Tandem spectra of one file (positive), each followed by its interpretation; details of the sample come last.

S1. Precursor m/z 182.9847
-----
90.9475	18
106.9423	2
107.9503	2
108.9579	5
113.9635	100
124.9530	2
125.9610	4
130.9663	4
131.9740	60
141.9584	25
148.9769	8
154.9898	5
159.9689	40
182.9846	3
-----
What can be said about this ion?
Reads as inorganic or metal-containing ion. Estimated probability 0.80. RT = 5.0 min

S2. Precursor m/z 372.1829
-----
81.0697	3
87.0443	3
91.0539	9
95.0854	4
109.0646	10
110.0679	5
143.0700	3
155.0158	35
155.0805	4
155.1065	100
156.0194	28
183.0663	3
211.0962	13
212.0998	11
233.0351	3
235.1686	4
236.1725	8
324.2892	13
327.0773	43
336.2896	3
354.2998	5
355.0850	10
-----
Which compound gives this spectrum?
Best ion formula, uncertain: C18H30NO5S+. Estimated probability 0.53. RT = 5.0 min

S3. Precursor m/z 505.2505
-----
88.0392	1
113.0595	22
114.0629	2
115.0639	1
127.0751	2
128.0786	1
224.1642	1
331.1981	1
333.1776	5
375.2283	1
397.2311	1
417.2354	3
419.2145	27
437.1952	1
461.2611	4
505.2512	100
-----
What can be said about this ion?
Mass differences fit CO2 to 461.2611. Small ions: 127.0751 C7H11O2+, 113.0595 C6H9O2+. Formula: undetermined. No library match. RT = 4.9 min

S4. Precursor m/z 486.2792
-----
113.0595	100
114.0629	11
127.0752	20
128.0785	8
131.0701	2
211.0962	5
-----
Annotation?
Small ions: 127.0752 C7H11O2+, 113.0595 C6H9O2+. Formula: undetermined. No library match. RT = 4.9 min

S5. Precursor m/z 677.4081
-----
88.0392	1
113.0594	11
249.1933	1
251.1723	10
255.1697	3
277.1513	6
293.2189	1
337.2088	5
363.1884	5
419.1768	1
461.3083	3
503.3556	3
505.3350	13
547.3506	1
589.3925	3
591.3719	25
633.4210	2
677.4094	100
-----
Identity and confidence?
Best ion formula, uncertain: C33H58N4NaO9+. Estimated probability 0.53. RT = 5.1 min

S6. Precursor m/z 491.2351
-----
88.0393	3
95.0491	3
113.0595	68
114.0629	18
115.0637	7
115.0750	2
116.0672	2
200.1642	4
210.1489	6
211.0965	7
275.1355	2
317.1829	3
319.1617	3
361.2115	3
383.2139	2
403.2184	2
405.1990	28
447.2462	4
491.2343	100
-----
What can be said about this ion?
Best ion formula, uncertain: C23H36N2NaO8+. Likely class: Carboxylic acids and derivatives. Estimated probability 0.66. RT = 4.9 min

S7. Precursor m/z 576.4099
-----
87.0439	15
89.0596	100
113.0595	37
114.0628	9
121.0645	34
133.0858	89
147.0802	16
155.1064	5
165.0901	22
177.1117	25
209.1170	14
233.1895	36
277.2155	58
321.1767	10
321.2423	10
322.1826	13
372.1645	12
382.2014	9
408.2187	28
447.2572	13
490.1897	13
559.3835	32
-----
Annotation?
Mass differences fit NH3 to 559.3835. Tentatively Anapoe-X-114, CC(C)(C)CC(C)(C)c1ccc(OCCOCCOCCOCCOCCOCCOCCOCCO)cc1 (C30H54O9, [M+NH4]+). Estimated probability 0.50. RT = 5.2 min.
Possible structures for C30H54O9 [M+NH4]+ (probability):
- Anapoe-X-114, CC(C)(C)CC(C)(C)c1ccc(OCCOCCOCCOCCOCCOCCOCCOCCO)cc1: 50%
- CCCCCCCCc1ccc(OCCOCCOCCOCCOCCOCCOCCOCCO)cc1: 11%
- other: 39%

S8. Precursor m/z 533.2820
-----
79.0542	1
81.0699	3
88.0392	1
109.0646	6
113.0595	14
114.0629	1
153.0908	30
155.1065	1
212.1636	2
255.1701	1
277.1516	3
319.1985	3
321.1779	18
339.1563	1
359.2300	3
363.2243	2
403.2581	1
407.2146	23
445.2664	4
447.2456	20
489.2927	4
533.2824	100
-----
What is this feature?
Mass differences fit CO2 to 489.2927. Small ions: 113.0595 C6H9O2+, 109.0646 C7H9O+, 81.0699 C6H9+. Tentative formulas, best first: C26H42N2NaO8+ (score 0.19, explains 98%). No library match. RT = 5.3 min

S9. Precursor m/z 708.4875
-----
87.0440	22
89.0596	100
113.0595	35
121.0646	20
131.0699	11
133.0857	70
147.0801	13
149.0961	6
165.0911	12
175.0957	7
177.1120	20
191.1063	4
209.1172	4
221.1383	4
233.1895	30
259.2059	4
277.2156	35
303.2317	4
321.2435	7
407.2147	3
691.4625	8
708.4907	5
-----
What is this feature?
Assigned ions: 277.2156 C18H29O2+, 233.1895 C16H25O+, 133.0857 C6H13O3+, 113.0595 C6H9O2+, 89.0596 C4H9O2+, 87.0440 C4H7O2+. Tentatively Octoxynol-11, CC(C)(C)CC(C)(C)c1ccc(OCCOCCOCCOCCOCCOCCOCCOCCOCCOCCOCCO)cc1 (C36H66O12, [M+NH4]+). Estimated probability 0.58. RT = 5.2 min.
Possible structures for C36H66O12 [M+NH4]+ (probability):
- Octoxynol-11, CC(C)(C)CC(C)(C)c1ccc(OCCOCCOCCOCCOCCOCCOCCOCCOCCOCCOCCO)cc1: 58%
- CCCCCCCCc1ccc(OCCOCCOCCOCCOCCOCCOCCOCCOCCOCCOCCO)cc1: 8%
- other: 34%

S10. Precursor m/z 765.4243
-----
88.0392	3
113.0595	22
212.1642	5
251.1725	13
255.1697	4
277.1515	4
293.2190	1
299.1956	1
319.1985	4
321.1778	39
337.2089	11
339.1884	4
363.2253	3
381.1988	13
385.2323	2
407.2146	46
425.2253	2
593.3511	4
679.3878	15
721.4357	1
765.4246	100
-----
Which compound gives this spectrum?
Small ions: 113.0595 C6H9O2+, 88.0392 C3H6NO2+. Formula: undetermined. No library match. RT = 5.3 min

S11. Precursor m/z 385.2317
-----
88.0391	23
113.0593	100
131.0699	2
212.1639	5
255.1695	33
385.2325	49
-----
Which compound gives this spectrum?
[M+H]+ of C19H32N2O6; a weak lead is C=C(C)C(=O)OCCOC(=O)NC1CC(C)(C)CC(C)(CNC(=O)OC)C1 or something close to it. Likely class: Carboxylic acids and derivatives. Estimated probability 0.51. RT = 4.8 min.
Possible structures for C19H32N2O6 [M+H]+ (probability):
- C=C(C)C(=O)OCCOC(=O)NC1CC(C)(C)CC(C)(CNC(=O)OC)C1: 41%
- C=C(C)C(=O)OCCOC(=O)NCC1(C)CC(NC(=O)OC)CC(C)(C)C1 (in silico): 8%
- other: 51%

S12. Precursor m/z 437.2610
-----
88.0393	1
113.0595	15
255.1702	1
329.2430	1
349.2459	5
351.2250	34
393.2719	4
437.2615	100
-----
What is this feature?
Mass differences fit CO2 to 393.2719. Small ions: 113.0595 C6H9O2+. Tentative formulas, best first: C21H38N2NaO6+ (score 0.26, explains 100%). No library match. RT = 5.1 min

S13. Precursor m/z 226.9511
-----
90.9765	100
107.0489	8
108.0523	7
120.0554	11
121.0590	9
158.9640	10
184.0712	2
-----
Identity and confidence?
Likely salt cluster ion: C3HO4F3Na3+. A better scan would help confirm this. Estimated probability 0.95. RT = 5.3 min

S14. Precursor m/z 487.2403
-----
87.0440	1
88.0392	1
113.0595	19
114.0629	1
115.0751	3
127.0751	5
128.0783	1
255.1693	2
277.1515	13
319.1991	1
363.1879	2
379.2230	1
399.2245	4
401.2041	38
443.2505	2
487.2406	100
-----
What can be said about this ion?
Peaks explained: 401.2041 C20H30N2NaO5+, 113.0595 C6H9O2+. Best ion formula, uncertain: C24H36N2NaO7+. Estimated probability 0.69. RT = 4.9 min

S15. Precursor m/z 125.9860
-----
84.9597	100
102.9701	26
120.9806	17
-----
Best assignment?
Likely calcium adduct ion: CaC3H4NO2+. Estimated probability 0.65. RT = 5.3 min

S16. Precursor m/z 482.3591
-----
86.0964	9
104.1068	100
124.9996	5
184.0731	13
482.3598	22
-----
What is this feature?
Likely the lipid LPC O-16:0 (C24H52NO6P, [M+H]+). Estimated probability 0.84. RT = 5.1 min

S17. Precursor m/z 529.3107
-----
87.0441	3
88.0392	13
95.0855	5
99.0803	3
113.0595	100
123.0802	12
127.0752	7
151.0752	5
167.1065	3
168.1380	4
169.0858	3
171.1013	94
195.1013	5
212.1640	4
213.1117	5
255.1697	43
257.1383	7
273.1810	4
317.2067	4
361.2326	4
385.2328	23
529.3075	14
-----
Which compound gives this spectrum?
Fragment formulas: 171.1013 C9H15O3+, 113.0595 C6H9O2+. Best ion formula, uncertain: C26H45N2O9+. Estimated probability 0.51. RT = 4.7 min

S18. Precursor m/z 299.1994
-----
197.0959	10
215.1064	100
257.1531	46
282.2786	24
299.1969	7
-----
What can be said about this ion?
Mass differences fit C3H6 to 257.1531. Main product ions: 257.1531 C17H21O2+, 215.1064 C14H15O2+, 197.0959 C14H13O+. Likely formula C20H26O2 ([M+H]+, ion C20H27O2+). Estimated probability 0.80. RT = 4.9 min.
Possible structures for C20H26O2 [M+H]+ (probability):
- Cc1cc(O)c(C(C)C)cc1-c1cc(C(C)C)c(O)cc1C: 27%
- Cc1cc(O)c(-c2c(O)cc(C)cc2C(C)C)c(C(C)C)c1: 6%
- Cc1cc(-c2cc(C)cc(C(C)C)c2O)c(O)c(C(C)C)c1: 6%
- Cc1cc(-c2cc(C)c(O)cc2C(C)C)c(C(C)C)cc1O: 5%
- Cc1cc(-c2cc(C)c(O)c(C(C)C)c2)cc(C(C)C)c1O: 4%
- other: 52%

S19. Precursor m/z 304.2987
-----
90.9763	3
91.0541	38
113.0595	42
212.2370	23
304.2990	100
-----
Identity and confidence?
Fragment formulas: 212.2370 C14H30N+, 91.0541 C7H7+. Ion formula C21H38N+; adduct and structure open. Likely class: Benzene and substituted derivatives. Estimated probability 0.97. RT = 5.2 min

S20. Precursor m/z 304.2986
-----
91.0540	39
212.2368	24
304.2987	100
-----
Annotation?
Fragments: 212.2368 C14H30N+, 91.0540 C7H7+. Benzododecinium, CCCCCCCCCCCC[N+](C)(C)Cc1ccccc1 or a close isomer (C21H38N, [M]+). Estimated probability 0.97. RT = 5.0 min.
Possible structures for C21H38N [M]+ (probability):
- Benzododecinium, CCCCCCCCCCCC[N+](C)(C)Cc1ccccc1: 97%
- other: 3%

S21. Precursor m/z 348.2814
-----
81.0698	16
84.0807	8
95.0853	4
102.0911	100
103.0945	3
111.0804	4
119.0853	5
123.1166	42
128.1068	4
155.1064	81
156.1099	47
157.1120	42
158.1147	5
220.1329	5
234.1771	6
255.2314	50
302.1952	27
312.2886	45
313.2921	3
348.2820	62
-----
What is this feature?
Small ions: 123.1166 C9H15+, 102.0911 C5H12NO+, 81.0698 C6H9+. Formula: undetermined. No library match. RT = 5.0 min

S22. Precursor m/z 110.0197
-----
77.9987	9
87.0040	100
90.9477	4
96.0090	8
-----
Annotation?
Likely magnesium adduct ion: MgC2H4N3O+. A better scan would help confirm this. Estimated probability 0.90. RT = 5.0 min

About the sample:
Sample origin: Homo sapiens
MS platform: Q Exactive
Material: tooth powder
Clinical group: no disease reported
Extract: methanol-water (1:1)
Method: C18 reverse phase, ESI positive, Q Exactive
Data set: phase2 1000 teeth
Accession: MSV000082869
